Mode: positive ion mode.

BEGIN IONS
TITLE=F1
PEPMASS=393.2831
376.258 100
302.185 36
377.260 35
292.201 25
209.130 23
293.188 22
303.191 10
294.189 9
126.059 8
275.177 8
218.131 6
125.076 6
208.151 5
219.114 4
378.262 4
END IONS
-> Fragments: 376.258 C21H34N3O3+, 293.188 C16H25N2O3+, 292.201 C16H26N3O2+, 209.130 C11H17N2O2+. Tentatively CC(C)(C)C(=O)Nc1cc(NC(=O)C(C)(C)C)cc(NC(=O)C(C)(C)C)c1 (C21H33N3O3, [M+NH4]+). Likely class: Benzene and substituted derivatives. It comes off at 5.8 min.
Chance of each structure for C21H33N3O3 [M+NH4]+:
CC(C)(C)C(=O)Nc1cc(NC(=O)C(C)(C)C)cc(NC(=O)C(C)(C)C)c1: 0.65
N-[3,5-bis(2-methylbutanoylamino)phenyl]-2-methylbutanamide, CCC(C)C(=O)Nc1cc(NC(=O)C(C)CC)cc(NC(=O)C(C)CC)c1: 0.05
not listed: 0.30

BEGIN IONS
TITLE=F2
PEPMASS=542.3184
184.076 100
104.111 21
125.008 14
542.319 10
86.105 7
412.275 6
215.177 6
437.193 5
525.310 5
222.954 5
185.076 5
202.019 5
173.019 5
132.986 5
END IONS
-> Tentatively the lipid LPC 20:5 (C28H48NO7P, [M+H]+). A better scan would help confirm this. It comes off at 6.1 min.

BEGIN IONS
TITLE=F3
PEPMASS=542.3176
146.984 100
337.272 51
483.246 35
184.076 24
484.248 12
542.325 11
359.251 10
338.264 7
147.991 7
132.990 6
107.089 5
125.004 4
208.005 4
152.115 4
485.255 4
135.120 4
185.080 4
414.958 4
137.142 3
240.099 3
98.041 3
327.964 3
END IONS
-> Fragment formulas: 483.246 C23H41NaO7P+, 338.264 C18H37NNaO3+, 146.984 C4H4O4P+. Ion C26H50NNaO7P+, likely [M+Na]+ of C26H50NO7P; structure open. Likely class: Glycerophospholipids. It comes off at 6.3 min.

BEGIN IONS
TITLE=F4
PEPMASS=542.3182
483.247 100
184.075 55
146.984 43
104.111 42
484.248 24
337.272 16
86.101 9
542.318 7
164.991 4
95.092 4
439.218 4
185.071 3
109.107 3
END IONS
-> Main product ions: 483.247 C23H41NaO7P+, 146.984 C4H4O4P+. Probably LPC 18:2, C26H50NO7P, as [M+Na]+. It comes off at 6.4 min.

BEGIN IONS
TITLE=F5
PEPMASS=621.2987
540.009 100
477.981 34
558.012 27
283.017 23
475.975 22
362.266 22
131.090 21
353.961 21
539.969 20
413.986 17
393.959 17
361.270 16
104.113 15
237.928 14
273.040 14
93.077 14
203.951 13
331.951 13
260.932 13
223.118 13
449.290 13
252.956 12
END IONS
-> The ion is C29H50O12P+. A better scan would help confirm this. Some main peaks are unassigned, so the spectrum may be mixed. It comes off at 6.4 min.

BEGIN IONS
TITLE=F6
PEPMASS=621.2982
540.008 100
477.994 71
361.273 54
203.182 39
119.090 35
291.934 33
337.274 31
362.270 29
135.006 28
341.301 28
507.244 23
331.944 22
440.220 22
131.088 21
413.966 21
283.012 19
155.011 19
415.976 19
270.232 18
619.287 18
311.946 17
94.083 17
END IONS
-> The ion is C29H50O12P+. A better scan would help confirm this. Some main peaks are unassigned, so the spectrum may be mixed. It comes off at 6.4 min.

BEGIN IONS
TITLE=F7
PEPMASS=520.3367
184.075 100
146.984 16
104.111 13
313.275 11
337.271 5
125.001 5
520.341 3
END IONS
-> Peaks explained: 313.275 C19H37O3+, 146.984 C4H4O4P+, 125.001 C2H6O4P+. Tentatively the lipid LPC 18:2 (C26H50NO7P, [M+H]+). It comes off at 6.5 min.

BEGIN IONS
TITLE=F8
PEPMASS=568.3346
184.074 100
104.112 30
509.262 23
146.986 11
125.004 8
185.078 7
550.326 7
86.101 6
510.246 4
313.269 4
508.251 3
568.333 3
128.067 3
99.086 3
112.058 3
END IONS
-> Tentatively the lipid LPC 22:6 (C30H50NO7P, [M+H]+). A better scan would help confirm this. It comes off at 6.6 min.

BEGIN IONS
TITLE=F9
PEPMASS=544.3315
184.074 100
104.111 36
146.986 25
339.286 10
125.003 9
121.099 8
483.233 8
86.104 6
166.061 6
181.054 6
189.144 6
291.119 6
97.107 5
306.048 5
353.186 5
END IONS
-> Best ion formula, uncertain: C26H52NNaO7P+. Likely class: Glycerophospholipids. A better scan would help confirm this. It comes off at 6.7 min.

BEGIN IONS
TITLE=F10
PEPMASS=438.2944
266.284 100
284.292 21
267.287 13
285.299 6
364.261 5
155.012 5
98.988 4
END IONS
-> Ion C21H45NO6P+, likely [M+H]+ of C21H44NO6P; structure open. A better scan would help confirm this. It comes off at 6.7 min.

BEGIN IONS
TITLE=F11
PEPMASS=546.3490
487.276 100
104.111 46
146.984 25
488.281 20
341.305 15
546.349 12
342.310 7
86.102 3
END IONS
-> Best ion formula, uncertain: C28H53NO7P+. A better scan would help confirm this. Some main peaks are unassigned, so the spectrum may be mixed. It comes off at 7.2 min.

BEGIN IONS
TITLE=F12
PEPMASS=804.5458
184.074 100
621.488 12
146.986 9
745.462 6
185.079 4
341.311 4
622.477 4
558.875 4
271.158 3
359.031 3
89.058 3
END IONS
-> Ion C46H79NO8P+, likely [M+H]+ of C46H78NO8P; structure open. It comes off at 7.8 min.

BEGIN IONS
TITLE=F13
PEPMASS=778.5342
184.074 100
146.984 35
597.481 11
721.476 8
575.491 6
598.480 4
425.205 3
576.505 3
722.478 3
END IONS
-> Fragment formulas: 721.476 C41H70O8P+, 146.984 C4H4O4P+. Ion C44H77NO8P+, likely [M+H]+ of C44H76NO8P; structure open. Likely class: Glycerophospholipids. It comes off at 7.8 min.

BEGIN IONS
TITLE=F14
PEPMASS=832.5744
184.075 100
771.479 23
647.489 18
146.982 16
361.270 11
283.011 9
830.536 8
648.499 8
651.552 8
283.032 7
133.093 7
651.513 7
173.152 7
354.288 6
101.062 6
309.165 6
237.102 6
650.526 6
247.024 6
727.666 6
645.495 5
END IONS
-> Probably PC 40:7, C48H82NO8P, as [M+H]+. A better scan would help confirm this. It comes off at 8.2 min.

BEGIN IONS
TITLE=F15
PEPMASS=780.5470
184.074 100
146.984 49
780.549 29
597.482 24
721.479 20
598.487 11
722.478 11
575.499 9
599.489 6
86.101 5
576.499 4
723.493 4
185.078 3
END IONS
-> Best ion formula, uncertain: C42H80NNaO8P+. Likely class: Glycerophospholipids. It comes off at 8.2 min.

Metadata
Organism: Mus musculus
Acquired on: maXis 4G
Preparation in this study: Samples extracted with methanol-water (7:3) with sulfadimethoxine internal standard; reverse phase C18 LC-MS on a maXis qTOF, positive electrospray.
Material: esophagus
Treatment: glycocholic acid gavage
Extract: methanol-water (7:3)
Study: Bile acids gavage experiment
